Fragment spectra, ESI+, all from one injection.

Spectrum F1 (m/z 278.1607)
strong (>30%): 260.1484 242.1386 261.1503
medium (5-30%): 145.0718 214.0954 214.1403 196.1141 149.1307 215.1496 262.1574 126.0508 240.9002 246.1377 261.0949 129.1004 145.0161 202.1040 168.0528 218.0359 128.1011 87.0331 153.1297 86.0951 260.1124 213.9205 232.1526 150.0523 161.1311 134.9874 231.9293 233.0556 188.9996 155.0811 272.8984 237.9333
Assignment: Ion formula C12H24NO6+; adduct and structure open. A better scan would help confirm this. Eluted at 0.6 min.

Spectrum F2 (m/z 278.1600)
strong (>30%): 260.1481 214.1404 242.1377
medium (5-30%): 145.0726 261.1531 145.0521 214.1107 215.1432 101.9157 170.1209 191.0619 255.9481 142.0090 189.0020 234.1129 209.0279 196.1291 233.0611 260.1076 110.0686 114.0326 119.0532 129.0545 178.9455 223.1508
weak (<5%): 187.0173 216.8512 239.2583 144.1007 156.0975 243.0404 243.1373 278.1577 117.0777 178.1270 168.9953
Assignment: C12H24NO6+; most likely C12H23NO6 as [M+H]+. No structure assigned. Confidence 0.79. Eluted at 0.6 min.
Candidates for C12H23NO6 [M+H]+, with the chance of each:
O=C(O)CCCCCN1CC(O)C(O)C(O)C1CO, p=0.23
other, p=0.77
Fragment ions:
m/z 129.0545 C6H9O3+ (loss of C6H15NO3)
m/z 144.1007 C7H14NO2+ (loss of C5H10O4)
m/z 145.0521 C9H7NO+•
m/z 242.1377 C12H20NO4+ (loss of 2 H2O)
m/z 260.1481 C12H22NO5+ (loss of H2O)
m/z 278.1577 C12H24NO6+ precursor

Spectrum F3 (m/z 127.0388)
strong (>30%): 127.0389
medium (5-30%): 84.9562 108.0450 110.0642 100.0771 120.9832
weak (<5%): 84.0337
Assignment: Tentative composition C6H7O3+. A better scan would help confirm this. Eluted at 0.6 min.

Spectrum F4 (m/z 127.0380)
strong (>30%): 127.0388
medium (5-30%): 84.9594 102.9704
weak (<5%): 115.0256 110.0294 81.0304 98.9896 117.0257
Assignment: Reads as inorganic or metal-containing ion. A better scan would help confirm this. Confidence 0.78. Eluted at 0.6 min.

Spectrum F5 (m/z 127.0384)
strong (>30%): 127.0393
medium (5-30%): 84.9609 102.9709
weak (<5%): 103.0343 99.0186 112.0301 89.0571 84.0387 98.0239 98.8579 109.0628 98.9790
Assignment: Tentative composition C6H7O3+. A better scan would help confirm this. Eluted at 0.6 min.

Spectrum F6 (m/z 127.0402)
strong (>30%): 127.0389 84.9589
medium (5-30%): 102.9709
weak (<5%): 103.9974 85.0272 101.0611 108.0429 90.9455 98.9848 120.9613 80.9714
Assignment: Reads as inorganic or metal-containing ion. A better scan would help confirm this. Confidence 0.59. Eluted at 0.7 min.

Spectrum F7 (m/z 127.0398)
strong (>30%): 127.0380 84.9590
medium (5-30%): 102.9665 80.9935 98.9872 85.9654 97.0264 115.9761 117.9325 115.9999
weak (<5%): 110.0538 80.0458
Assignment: Reads as inorganic or metal-containing ion. A better scan would help confirm this. Confidence 0.76. Eluted at 0.8 min.

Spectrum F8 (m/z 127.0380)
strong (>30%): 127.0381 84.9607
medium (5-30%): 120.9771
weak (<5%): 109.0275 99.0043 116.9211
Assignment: Reads as inorganic or metal-containing ion. A better scan would help confirm this. Confidence 0.78. Eluted at 0.9 min.

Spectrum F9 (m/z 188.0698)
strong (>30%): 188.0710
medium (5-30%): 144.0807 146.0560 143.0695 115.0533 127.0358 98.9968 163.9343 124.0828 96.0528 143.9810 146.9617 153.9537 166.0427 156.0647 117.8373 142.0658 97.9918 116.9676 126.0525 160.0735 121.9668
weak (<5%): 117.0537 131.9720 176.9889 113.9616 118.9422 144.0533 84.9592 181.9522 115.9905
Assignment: Ion formula C11H10NO2+; adduct and structure open. A better scan would help confirm this. Eluted at 0.9 min.

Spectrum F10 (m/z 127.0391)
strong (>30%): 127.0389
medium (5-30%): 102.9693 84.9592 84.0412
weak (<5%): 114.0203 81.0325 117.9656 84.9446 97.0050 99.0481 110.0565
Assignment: Tentative composition C6H7O3+. Eluted at 1.0 min.

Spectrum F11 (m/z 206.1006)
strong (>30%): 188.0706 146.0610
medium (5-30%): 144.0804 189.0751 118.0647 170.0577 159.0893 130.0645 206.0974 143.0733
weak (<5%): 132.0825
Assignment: Small ions: 144.0804 C10H10N+, 130.0645 C9H8N+, 118.0647 C8H8N+. No formula scored well. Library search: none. Eluted at 1.0 min.

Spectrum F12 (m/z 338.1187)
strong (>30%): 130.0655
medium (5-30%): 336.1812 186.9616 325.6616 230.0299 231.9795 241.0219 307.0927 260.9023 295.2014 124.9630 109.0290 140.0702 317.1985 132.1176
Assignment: Small ions: 140.0702 C7H10NO2+, 130.0655 C9H8N+. No formula scored well. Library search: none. Eluted at 1.2 min.

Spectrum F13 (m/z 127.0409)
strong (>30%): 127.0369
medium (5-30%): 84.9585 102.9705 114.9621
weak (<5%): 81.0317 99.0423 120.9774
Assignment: Reads as inorganic or metal-containing ion. Confidence 0.80. Eluted at 1.2 min.

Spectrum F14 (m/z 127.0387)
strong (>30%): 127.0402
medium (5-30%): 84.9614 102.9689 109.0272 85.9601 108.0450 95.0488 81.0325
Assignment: Tentative composition C6H7O3+. Eluted at 1.3 min.

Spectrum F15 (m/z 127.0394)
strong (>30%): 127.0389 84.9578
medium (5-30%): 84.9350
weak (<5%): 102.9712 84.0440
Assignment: Reads as inorganic or metal-containing ion. Confidence 0.80. Eluted at 1.4 min.

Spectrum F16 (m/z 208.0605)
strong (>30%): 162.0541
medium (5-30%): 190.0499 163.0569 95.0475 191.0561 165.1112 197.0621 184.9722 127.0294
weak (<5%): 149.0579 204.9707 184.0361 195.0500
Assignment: C10H10NO4+; most likely C10H9NO4 as [M+H]+. No structure assigned. A better scan would help confirm this. Confidence 0.92. Eluted at 1.5 min.
Fragment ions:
m/z 162.0541 C9H8NO2+ (loss of CH2O2)
m/z 190.0499 C10H8NO3+ (loss of H2O)

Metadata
Sample origin: Homo sapiens
Mass spectrometer: impact
Study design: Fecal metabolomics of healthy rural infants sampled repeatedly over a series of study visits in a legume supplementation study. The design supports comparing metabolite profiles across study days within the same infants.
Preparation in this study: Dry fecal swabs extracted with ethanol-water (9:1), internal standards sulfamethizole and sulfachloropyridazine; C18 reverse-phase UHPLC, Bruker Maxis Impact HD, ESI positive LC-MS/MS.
Material: feces
Clinical group: healthy
Method: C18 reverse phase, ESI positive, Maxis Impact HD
Time: day 24
Extract: ethanol-water (9:1)
Dataset: Malawi Legume Study
Tags: Stool, metabolomics
MassIVE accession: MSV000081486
